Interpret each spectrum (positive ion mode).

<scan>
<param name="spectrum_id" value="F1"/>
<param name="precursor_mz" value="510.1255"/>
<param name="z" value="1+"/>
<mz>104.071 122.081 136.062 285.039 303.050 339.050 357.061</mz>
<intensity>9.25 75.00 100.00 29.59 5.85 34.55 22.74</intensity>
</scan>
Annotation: Fragments with one fitting formula: 136.062 C5H6N5+, 122.081 C4H12NO3+, 104.071 C4H10NO2+. Candidate ion formulas, none certain: C23H20N5O9+ (90% of fragment height). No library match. Elutes at 3.5 min.

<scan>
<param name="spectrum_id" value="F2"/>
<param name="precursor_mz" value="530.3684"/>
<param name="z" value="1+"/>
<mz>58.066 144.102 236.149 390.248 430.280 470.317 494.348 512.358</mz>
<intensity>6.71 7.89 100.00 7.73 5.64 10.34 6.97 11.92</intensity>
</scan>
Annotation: Precursor loses H2O to 512.358. Fragments: 512.358 C28H50NO7+, 236.149 C10H22NO5+. A weak lead: LDGTS 18:2;O2, C28H51NO8, [M+H]+. Confidence 0.61. Elutes at 4.7 min.

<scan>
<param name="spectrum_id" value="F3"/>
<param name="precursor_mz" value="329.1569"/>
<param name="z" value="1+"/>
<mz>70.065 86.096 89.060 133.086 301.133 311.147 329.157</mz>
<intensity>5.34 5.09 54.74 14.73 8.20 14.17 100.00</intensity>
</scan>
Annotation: Precursor loses H2O to 311.147. Fragments with one fitting formula: 89.060 C4H9O2+. Candidate ion formulas, none certain: C14H26NaO7+ (67% of fragment height). The first would be C14H26O7 as [M+Na]+. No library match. Elutes at 3.1 min.

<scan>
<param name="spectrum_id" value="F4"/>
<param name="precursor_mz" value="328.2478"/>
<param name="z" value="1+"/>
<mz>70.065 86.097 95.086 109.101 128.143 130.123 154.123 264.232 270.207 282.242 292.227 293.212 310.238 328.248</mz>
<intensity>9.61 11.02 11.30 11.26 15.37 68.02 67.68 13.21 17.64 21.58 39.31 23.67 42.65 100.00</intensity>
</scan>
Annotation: Precursor loses H2O to 310.238, H2O + NH3 to 293.212, 2 H2O to 292.227, CH2O2 to 282.242. The ion is C18H34NO4+. This scan alone may not settle the call. Confidence 0.96. Elutes at 3.5 min.

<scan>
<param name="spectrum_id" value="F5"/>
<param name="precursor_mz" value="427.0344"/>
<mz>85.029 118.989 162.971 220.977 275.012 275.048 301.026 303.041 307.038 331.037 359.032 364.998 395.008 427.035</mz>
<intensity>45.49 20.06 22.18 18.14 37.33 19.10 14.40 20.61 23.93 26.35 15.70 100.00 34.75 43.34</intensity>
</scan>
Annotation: Precursor loses CH4O to 395.008. Fragments: 364.998 C17H11Cl2O5+, 85.029 C4H5O2+. C19H17Cl2O7+; most likely C19H16Cl2O7 as [M+H]+. No structure assigned. Confidence 0.80. Elutes at 4.3 min.

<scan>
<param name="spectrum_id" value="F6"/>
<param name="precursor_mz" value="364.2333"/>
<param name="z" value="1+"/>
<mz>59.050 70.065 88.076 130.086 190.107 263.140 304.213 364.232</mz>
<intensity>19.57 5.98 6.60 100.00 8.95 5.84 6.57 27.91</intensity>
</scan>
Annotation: Fragments with one fitting formula: 130.086 C6H12NO2+, 88.076 C4H10NO+, 70.065 C4H8N+, 59.050 C3H7O+. Candidate ion formulas, none certain: C17H34NO7+ (62% of fragment height). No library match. Elutes at 2.4 min.

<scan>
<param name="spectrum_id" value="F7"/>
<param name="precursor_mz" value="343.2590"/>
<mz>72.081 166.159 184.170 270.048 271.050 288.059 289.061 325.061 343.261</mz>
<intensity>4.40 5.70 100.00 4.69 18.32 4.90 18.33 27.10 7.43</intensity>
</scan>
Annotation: Fragments with one fitting formula: 166.159 C11H20N+. Candidate ion formulas, none certain: C18H35N2O4+ (39% of fragment height). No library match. Elutes at 4.0 min.

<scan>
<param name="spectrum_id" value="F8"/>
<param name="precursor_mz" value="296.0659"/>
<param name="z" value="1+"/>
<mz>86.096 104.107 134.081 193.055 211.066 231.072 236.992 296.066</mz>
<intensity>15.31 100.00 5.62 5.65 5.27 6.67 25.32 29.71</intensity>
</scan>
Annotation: Precursor loses C3H9N to 236.992. Main product ions: 236.992 C5H11KO6P+, 134.081 C5H12NO3+, 104.107 C5H14NO+, 86.096 C5H12N+. Likely Glycero-3-phosphocholine, C[N+](C)(C)CCOP(=O)([O-])OCC(O)CO (C8H20NO6P, [M+K]+). Class: Glycerophospholipids. Confidence 0.84. Elutes at 0.3 min.
Possible structures for C8H20NO6P [M+K]+ (probability): Glycero-3-phosphocholine, C[N+](C)(C)CCOP(=O)([O-])OCC(O)CO 0.84; none of these 0.16

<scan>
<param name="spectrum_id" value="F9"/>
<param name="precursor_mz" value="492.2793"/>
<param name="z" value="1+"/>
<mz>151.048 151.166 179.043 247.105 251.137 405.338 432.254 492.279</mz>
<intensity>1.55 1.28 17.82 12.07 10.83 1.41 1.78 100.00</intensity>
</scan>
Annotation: Fragments: 251.137 C11H20N2NaO3+, 247.105 C11H16N2NaO3+, 179.043 C6H8N2NaO3+. Ion formula probably C22H39N5NaO6+. Confidence 0.74. Elutes at 2.7 min.
Possible structures for C22H39N5O6 [M+Na]+ (probability): Gln-Leu-Leu-Pro, CC(C)CC(NC(=O)C(N)CCC(N)=O)C(=O)NC(CC(C)C)C(=O)N1CCCC1C(=O)O 0.27; CCC(C)C(NC(=O)C1CCCN1C(=O)C(CCC(N)=O)NC(=O)C(N)CC(C)C)C(=O)O 0.08; none of these 0.65

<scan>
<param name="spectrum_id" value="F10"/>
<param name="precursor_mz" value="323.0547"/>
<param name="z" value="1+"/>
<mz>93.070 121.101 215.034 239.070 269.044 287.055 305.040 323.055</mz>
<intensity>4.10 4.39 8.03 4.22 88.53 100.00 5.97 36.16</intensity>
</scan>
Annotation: Fragments: 269.044 C15H9O5+, 239.070 C15H11O3+, 215.034 C12H7O4+. The ion is C18H11O6+. Elutes at 3.4 min.

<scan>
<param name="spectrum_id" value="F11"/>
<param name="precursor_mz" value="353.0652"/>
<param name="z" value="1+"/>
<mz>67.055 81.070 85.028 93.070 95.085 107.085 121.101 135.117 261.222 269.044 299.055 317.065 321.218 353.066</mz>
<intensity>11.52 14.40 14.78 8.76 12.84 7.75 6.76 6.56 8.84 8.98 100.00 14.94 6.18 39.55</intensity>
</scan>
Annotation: Assigned ions: 299.055 C16H11O6+, 269.044 C15H9O5+, 85.028 C4H5O2+. Ion formula probably C19H13O7+. Confidence 0.70. Elutes at 4.8 min.

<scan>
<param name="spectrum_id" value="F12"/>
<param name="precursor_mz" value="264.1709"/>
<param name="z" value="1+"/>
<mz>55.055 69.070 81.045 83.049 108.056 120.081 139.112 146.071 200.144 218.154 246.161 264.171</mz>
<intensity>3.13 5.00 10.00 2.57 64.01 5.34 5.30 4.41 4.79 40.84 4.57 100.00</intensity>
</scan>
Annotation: Candidate ion formulas, none certain: C14H22N3O2+ (81% of fragment height). The first would be C14H21N3O2 as [M+H]+. Assuming C14H22N3O2+: peaks explained: 108.056 C5H6N3+, 81.045 C4H5N2+. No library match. Elutes at 3.1 min.

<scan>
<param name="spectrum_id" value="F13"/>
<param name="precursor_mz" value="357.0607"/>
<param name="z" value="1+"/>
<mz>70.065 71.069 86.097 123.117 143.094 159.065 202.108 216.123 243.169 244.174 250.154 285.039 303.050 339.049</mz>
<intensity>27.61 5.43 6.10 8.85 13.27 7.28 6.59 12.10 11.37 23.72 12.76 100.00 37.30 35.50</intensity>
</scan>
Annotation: Precursor loses H2O to 339.049. Candidate ion formulas, none certain: C10H19N2O8P2+ (72% of fragment height). The first would be C10H18N2O8P2 as [M+H]+. Assuming C10H19N2O8P2+: fragment formulas: 339.049 C10H17N2O7P2+, 303.050 C7H17N2O7P2+, 285.039 C7H15N2O6P2+, 70.065 C4H8N+. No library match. Elutes at 3.3 min.

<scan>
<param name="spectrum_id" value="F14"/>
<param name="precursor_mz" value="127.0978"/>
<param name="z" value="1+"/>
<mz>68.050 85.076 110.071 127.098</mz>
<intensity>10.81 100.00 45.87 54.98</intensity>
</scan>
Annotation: Precursor loses NH3 to 110.071. Fragments: 110.071 C5H8N3+, 85.076 C4H9N2+, 68.050 C4H6N+. C5H11N4+; most likely C5H10N4 as [M+H]+. No structure assigned. Class: Organonitrogen compounds. Confidence 0.87. Elutes at 0.3 min.
Possible structures for C5H10N4 [M+H]+ (probability): 2-(3-cyanopropyl)guanidine, N#CCCCN=C(N)N 0.49; 5,6-dihydro-1H-pyridazine-2-carboximidamide, N=C(N)N1C=CCCN1 0.04; none of these 0.47

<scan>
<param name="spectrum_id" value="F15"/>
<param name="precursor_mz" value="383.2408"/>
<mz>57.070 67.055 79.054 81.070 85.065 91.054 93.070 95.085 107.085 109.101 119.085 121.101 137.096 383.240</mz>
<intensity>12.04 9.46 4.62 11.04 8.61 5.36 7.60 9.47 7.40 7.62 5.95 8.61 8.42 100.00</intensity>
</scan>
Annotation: Ion formula probably C19H36NaO6+. Another ion of the same compound would help confirm this. Confidence 0.53. Elutes at 4.4 min.

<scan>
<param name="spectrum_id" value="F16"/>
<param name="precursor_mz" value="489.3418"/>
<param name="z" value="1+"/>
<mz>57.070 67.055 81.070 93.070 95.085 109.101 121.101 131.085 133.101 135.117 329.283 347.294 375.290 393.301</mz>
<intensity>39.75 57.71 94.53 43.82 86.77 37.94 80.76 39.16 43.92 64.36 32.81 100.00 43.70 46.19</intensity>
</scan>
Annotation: Main product ions: 347.294 C23H39O2+, 81.070 C6H9+. Ion formula probably C26H49O8+. Confidence 0.83. Elutes at 4.7 min.

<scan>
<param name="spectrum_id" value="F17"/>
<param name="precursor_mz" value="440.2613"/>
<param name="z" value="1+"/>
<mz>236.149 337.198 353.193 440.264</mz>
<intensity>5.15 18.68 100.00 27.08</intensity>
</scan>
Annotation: Candidate ion formulas, none certain: C21H39NNaO7+ (90% of fragment height); C27H38NO2S+ (80% of fragment height). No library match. Elutes at 3.7 min.

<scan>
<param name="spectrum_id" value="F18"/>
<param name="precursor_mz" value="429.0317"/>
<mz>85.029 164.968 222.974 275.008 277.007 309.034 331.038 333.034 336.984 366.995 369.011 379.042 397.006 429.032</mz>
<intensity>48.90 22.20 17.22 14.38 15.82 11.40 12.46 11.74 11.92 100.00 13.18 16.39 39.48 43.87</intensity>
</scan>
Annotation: Precursor loses CH4O to 397.006, C2H4O2 to 369.011. Ion formula probably C19H17Cl2O7+. The selected precursor is its M+2 isotope peak. Elutes at 4.3 min.

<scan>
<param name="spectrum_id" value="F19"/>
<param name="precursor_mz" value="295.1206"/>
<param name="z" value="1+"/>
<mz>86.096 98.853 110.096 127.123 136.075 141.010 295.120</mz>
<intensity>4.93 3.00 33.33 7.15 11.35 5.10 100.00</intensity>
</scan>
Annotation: Main product ions: 141.010 C7H6ClO+, 136.075 C8H10NO+, 127.123 C7H15N2+, 110.096 C7H12N+, 86.096 C5H12N+. Ion formula probably C15H20ClN2O2+. Confidence 0.68. Elutes at 1.4 min.

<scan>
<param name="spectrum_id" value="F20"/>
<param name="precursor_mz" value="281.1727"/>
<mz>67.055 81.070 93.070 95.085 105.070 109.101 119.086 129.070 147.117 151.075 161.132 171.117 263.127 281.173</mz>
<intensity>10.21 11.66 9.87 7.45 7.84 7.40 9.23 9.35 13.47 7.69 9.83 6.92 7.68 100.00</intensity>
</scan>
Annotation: Ion formula probably C14H26NaO4+. The call may need more than this one scan. Confidence 0.59. Elutes at 3.6 min.

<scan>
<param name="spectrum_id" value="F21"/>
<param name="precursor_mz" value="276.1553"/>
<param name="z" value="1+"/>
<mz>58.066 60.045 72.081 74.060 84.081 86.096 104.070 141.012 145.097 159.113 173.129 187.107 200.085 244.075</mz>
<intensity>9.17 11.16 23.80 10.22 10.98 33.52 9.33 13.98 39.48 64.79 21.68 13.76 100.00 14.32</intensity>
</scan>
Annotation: Main product ions: 187.107 C8H15N2O3+, 173.129 C8H17N2O2+, 159.113 C7H15N2O2+, 86.096 C5H12N+, 72.081 C4H10N+, 60.045 C2H6NO+. C11H22N3O5+; most likely C11H21N3O5 as [M+H]+. No structure assigned. Confidence 0.95. Elutes at 0.4 min.

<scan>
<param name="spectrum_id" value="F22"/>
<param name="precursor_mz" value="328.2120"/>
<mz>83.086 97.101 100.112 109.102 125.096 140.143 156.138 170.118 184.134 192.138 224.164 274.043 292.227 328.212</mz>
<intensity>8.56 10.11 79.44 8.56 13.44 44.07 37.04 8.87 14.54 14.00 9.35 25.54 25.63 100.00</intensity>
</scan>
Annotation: Assigned ions: 156.138 C9H18NO+, 140.143 C9H18N+, 100.112 C6H14N+. Ion formula probably C17H30NO5+. Confidence 0.59. Elutes at 4.1 min.

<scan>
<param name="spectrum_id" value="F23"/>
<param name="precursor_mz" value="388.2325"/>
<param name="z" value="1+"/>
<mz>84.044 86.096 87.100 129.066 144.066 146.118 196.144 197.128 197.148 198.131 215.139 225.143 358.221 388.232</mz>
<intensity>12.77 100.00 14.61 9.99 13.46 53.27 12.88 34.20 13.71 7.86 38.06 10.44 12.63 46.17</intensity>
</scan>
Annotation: Precursor loses CH2O to 358.221. Fragments with one fitting formula: 146.118 C7H16NO2+, 144.066 C6H10NO3+, 129.066 C5H9N2O2+, 86.096 C5H12N+, 84.044 C4H6NO+. Formula: undetermined. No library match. Elutes at 3.2 min.

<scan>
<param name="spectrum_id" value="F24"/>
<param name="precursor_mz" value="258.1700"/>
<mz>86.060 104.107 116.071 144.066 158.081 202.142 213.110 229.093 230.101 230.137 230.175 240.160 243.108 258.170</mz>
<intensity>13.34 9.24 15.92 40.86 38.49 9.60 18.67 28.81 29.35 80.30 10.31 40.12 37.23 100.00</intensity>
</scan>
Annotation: Precursor loses H2O to 240.160, CO to 230.175. Main product ions: 240.160 C13H22NO3+, 230.175 C12H24NO3+, 158.081 C7H12NO3+, 144.066 C6H10NO3+, 116.071 C5H10NO2+, 86.060 C4H8NO+. C13H24NO4+; most likely C13H23NO4 as [M+H]+. No structure assigned. Elutes at 4.3 min.

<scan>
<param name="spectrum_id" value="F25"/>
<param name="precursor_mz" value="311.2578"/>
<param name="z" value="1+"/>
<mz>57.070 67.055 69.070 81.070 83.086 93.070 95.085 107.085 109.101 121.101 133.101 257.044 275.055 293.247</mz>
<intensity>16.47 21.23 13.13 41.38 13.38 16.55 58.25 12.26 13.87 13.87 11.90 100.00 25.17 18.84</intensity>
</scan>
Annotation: Precursor loses H2O to 293.247. Assigned ions: 95.085 C7H11+, 81.070 C6H9+. The ion is C19H35O3+. Confidence 0.99. Elutes at 4.5 min.

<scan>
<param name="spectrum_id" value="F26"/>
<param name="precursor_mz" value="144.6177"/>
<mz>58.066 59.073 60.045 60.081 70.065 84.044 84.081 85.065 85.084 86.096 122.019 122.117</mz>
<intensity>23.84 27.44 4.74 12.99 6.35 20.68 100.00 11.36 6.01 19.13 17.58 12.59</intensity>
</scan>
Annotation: Formula: undetermined. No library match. Elutes at 0.4 min.

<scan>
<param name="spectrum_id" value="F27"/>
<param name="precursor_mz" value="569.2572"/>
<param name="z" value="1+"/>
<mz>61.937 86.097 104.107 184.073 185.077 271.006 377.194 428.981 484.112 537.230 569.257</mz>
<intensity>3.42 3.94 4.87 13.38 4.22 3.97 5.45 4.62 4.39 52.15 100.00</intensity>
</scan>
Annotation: Precursor loses CH4O to 537.230. Fragments with one fitting formula: 104.107 C5H14NO+, 86.097 C5H12N+. Formula: undetermined. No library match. Elutes at 3.9 min.

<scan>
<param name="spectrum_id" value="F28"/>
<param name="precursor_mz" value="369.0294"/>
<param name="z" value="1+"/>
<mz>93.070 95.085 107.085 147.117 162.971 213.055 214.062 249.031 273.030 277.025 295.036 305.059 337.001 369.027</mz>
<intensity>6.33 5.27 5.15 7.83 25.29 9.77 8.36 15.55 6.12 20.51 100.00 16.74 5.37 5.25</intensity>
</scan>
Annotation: Fragment formulas: 295.036 C14H12ClO5+, 249.031 C13H10ClO3+, 213.055 C13H9O3+, 162.971 C6H5Cl2O+, 95.085 C7H11+, 93.070 C7H9+. Ion formula probably C17H15Cl2O5+. Confidence 0.51. Elutes at 3.6 min.

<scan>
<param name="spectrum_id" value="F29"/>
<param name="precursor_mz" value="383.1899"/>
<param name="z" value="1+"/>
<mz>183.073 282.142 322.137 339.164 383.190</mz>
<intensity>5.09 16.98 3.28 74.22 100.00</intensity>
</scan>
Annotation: Fragments: 339.164 C13H24N4NaO5+, 322.137 C13H21N3NaO5+, 282.142 C11H21N3NaO4+. Ion formula probably C15H28N4NaO6+. Confidence 0.74. Elutes at 0.5 min.

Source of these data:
Source given for the study: environmental samples
MS platform: Q Exactive
This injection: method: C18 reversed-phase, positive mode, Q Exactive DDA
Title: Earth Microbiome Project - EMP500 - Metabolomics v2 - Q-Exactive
